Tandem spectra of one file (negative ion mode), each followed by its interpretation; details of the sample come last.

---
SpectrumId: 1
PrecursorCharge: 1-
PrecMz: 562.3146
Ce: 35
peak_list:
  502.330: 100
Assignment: Best ion formula, uncertain: C27H49NO9P-. A better scan would help confirm this. Confidence 0.78. RT 76.7 min.

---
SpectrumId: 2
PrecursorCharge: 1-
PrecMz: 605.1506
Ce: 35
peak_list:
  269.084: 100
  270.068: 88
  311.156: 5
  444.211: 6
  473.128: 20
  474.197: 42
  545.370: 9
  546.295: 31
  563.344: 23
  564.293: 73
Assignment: Best ion formula, uncertain: C28H29O15-. RT 76.9 min.

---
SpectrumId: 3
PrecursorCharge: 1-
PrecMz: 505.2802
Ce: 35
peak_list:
  144.995: 6
  413.374: 58
  431.280: 100  # C26H39O5- (C2H2O3 lost)
Assignment: Best ion formula, uncertain: C28H41O8-. Confidence 0.82. RT 77.3 min.

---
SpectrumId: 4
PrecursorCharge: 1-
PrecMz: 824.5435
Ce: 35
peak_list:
  764.501: 100  # C43H73O9P-•
Assignment: Tentatively the lipid PC 36:5 (C44H78NO8P, [M+HCOO]-). Confidence 0.66. RT 77.3 min.

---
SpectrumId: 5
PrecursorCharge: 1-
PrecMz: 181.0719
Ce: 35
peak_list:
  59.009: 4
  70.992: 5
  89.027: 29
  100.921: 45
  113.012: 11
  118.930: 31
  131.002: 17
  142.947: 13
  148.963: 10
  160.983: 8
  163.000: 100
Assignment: Best ion formula, uncertain: C6H13O6-. Much of the strong signal is not assigned to this ion. RT 77.5 min.

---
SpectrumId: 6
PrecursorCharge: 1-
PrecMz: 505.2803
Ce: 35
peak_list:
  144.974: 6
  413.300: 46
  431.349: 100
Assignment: Best ion formula, uncertain: C28H41O8-. A better scan would help confirm this. Much of the strong signal is not assigned to this ion. RT 77.7 min.

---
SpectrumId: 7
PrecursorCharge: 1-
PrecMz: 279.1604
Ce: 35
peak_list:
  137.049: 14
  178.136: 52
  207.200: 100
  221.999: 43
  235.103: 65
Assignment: Best ion formula, uncertain: C16H23O4-. A better scan would help confirm this. Much of the strong signal is not assigned to this ion. RT 77.8 min.

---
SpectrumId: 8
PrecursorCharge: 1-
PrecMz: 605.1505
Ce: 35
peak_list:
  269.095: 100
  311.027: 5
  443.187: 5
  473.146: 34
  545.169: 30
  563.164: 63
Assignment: Best ion formula, uncertain: C28H29O15-. A better scan would help confirm this. RT 77.8 min.

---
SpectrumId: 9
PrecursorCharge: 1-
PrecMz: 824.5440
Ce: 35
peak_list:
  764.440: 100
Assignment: Best ion formula, uncertain: C45H79NO10P-. Much of the strong signal is not assigned to this ion. RT 77.8 min.

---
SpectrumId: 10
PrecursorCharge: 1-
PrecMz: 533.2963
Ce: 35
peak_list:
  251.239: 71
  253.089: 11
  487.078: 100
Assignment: Best ion formula, uncertain: C26H45O11-. This ion alone may not settle the call. Much of the strong signal is not assigned to this ion. RT 78.0 min.

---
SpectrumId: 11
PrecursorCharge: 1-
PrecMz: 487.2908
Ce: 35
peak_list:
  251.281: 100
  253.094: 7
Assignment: Best ion formula, uncertain: C25H43O9-. A better scan would help confirm this. Much of the strong signal is not assigned to this ion. RT 78.1 min.

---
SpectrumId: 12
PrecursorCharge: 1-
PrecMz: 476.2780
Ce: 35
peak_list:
  279.212: 100  # C21H27-
Assignment: Tentatively the lipid LPE 18:2 (C23H44NO7P, [M-H]-). A better scan would help confirm this. Confidence 0.67. RT 78.1 min.

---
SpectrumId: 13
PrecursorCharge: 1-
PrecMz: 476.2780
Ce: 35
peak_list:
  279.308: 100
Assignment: The ion is C23H43NO7P-. A better scan would help confirm this. RT 78.2 min.

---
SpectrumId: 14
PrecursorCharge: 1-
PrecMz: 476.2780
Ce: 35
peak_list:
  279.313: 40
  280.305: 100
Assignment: The ion is C23H43NO7P-. A better scan would help confirm this. Much of the strong signal is not assigned to this ion. RT 78.2 min.

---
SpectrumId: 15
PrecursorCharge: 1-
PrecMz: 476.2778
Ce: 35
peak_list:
  279.269: 100  # C19H35O-
Assignment: Likely formula C23H44NO7P ([M-H]-, ion C23H43NO7P-). Likely class: Glycerophospholipids. A better scan would help confirm this. Confidence 0.93. RT 78.3 min.

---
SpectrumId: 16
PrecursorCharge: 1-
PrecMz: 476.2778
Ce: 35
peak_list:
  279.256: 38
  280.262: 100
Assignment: The ion is C23H43NO7P-. A better scan would help confirm this. RT 78.3 min.

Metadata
Listed for the study as a whole: Petroselinum crispum, blank sample
Instrument: LTQ-FT (Thermo Fisher Scientific)
This injection: tissue: shoot; organism: Petroselinum crispum; cultivar: Paramount
Dataset: LC-MS analysis of parsley
Accession: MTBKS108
